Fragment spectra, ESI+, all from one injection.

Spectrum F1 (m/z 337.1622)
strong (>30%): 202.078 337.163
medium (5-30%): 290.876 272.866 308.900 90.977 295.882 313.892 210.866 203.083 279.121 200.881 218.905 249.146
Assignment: Best ion formula, uncertain: C16H26NaO6+. The call may need more than this one scan. Much of the strong signal is not assigned to this ion. Retention 851 s.

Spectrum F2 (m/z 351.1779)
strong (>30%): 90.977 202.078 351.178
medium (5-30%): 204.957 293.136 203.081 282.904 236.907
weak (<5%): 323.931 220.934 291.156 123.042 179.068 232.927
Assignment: Best ion formula, uncertain: C17H28NaO6+. The call may need more than this one scan. Much of the strong signal is not assigned to this ion. Retention 851 s.

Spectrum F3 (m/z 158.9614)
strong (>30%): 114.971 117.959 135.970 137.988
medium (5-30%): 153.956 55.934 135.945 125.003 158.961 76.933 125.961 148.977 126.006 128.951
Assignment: Reads as inorganic or metal-containing ion. Confidence 0.80. Retention 853 s.

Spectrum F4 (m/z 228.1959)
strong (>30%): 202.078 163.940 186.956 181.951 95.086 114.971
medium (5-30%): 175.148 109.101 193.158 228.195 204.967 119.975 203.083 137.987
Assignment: Best ion formula, uncertain: C13H26NO2+. Much of the strong signal is not assigned to this ion. Retention 853 s.

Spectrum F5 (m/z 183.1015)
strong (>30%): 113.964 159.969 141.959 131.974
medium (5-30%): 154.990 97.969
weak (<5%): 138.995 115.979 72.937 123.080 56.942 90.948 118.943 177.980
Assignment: Reads as inorganic or metal-containing ion. Confidence 0.80. Retention 854 s.

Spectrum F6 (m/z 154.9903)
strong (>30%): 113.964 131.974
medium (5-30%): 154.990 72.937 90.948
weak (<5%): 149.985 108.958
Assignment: Reads as inorganic or metal-containing ion. Confidence 0.80. Retention 855 s.

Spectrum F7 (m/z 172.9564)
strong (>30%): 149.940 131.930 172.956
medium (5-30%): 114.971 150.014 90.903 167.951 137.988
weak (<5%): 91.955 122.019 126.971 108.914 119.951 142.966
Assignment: Reads as inorganic or metal-containing ion. Confidence 0.80. Retention 855 s.

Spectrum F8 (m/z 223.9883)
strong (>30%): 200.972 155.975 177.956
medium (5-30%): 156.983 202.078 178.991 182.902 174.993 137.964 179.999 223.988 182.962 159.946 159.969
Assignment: Reads as inorganic or metal-containing ion. Confidence 0.80. Retention 855 s.

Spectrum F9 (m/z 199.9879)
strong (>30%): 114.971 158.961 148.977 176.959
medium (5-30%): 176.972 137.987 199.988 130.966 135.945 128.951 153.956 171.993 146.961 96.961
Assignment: Reads as inorganic or metal-containing ion. Confidence 0.80. Retention 855 s.

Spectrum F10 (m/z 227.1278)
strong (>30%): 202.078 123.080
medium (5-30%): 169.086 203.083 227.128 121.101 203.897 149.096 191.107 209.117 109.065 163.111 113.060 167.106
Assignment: Likely formula C12H18O4 ([M+H]+, ion C12H19O4+). Much of the strong signal is not assigned to this ion. Retention 857 s.

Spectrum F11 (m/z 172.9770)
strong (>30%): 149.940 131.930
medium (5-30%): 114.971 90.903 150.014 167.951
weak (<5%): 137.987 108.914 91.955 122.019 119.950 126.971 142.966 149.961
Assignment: Reads as inorganic or metal-containing ion. Confidence 0.80. Retention 857 s.

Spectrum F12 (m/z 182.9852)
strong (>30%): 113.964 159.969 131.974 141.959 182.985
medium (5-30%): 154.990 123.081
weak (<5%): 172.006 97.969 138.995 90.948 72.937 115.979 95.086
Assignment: Reads as inorganic or metal-containing ion. Confidence 0.80. Retention 858 s.

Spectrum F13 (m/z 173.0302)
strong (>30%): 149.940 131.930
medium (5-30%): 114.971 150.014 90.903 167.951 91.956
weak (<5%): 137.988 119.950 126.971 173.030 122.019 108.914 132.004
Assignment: Reads as inorganic or metal-containing ion. Confidence 0.80. Retention 859 s.

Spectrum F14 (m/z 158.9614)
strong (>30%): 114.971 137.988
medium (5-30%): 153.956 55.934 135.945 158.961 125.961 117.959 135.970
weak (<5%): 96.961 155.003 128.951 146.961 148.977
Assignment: Reads as inorganic or metal-containing ion. Confidence 0.80. Retention 859 s.

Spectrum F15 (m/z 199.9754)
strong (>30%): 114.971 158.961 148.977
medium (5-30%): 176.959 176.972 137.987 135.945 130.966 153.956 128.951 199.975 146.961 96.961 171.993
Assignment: Reads as inorganic or metal-containing ion. Confidence 0.80. Retention 859 s.

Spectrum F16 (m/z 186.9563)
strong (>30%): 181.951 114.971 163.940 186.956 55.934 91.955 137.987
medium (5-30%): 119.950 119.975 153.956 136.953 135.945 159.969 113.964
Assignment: Reads as inorganic or metal-containing ion. Confidence 0.80. Retention 860 s.

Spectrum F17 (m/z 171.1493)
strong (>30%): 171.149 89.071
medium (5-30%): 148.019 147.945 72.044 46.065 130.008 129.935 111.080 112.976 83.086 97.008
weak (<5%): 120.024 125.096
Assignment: Best ion formula, uncertain: C9H19N2O+. Retention 860 s.

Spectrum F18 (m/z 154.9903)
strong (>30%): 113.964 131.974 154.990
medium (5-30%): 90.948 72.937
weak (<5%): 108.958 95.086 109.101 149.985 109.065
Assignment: Reads as inorganic or metal-containing ion. Confidence 0.80. Retention 861 s.

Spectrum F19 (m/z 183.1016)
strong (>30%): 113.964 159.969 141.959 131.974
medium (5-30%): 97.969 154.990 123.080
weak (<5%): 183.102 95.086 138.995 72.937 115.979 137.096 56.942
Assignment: Reads as inorganic or metal-containing ion. A better scan would help confirm this. Confidence 0.78. Retention 862 s.

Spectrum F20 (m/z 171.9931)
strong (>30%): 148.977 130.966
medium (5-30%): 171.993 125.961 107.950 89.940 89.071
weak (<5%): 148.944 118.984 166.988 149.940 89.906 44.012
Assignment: Reads as inorganic or metal-containing ion. Confidence 0.80. Retention 862 s.

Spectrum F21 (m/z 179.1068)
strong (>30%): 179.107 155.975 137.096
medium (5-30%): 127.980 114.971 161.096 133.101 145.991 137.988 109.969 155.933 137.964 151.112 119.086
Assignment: The ion is C11H15O2+. Retention 862 s.

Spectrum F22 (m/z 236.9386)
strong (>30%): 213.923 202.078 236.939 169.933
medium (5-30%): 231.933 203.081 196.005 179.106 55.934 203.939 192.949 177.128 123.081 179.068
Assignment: Reads as inorganic or metal-containing ion. Confidence 0.80. Retention 862 s.

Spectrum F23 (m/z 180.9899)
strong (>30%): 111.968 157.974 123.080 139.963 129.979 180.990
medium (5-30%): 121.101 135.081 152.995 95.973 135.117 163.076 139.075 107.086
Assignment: Precursor loses CO to 152.995. No formula scored well. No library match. Retention 863 s.

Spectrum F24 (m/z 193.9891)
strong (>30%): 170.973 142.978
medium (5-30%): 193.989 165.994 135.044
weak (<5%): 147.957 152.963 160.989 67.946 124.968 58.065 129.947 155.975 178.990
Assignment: Reads as inorganic or metal-containing ion. Confidence 0.80. Retention 863 s.

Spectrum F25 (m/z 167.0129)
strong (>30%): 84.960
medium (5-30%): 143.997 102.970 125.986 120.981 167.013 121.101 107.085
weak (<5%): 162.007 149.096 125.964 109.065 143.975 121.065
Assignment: Reads as inorganic or metal-containing ion. Confidence 0.80. Retention 864 s.

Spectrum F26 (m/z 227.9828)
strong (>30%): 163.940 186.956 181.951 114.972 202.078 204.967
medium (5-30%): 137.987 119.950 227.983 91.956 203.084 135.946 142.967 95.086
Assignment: Reads as inorganic or metal-containing ion. Confidence 0.80. Retention 864 s.

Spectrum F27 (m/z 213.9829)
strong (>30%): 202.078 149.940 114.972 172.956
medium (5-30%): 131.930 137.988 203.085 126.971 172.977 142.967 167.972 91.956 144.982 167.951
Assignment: Reads as inorganic or metal-containing ion. Confidence 0.80. Retention 864 s.

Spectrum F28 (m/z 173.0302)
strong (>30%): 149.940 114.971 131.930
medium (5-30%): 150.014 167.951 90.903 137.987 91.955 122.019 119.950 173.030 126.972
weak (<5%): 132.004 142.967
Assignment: Reads as inorganic or metal-containing ion. Confidence 0.80. Retention 864 s.

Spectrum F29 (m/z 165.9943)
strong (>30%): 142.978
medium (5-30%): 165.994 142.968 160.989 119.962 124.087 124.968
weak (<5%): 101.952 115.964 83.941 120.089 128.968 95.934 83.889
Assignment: Reads as inorganic or metal-containing ion. Confidence 0.80. Retention 865 s.

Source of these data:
Listed for the study as a whole: Synechococcus, environmental samples
MS platform: Orbitrap Exploris 480
Study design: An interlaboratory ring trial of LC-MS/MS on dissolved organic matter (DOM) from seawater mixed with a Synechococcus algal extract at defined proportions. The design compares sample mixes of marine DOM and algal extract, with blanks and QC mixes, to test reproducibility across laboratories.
Sample: material: marine DOM extract only; method: Pos mode, MS2, Orbitrap Exploris 480, C18
Study: DOM Interlab Ring Trial LCMS - Lab 26
Keywords: LCMS, DOM, Algal, Interlab
Accession: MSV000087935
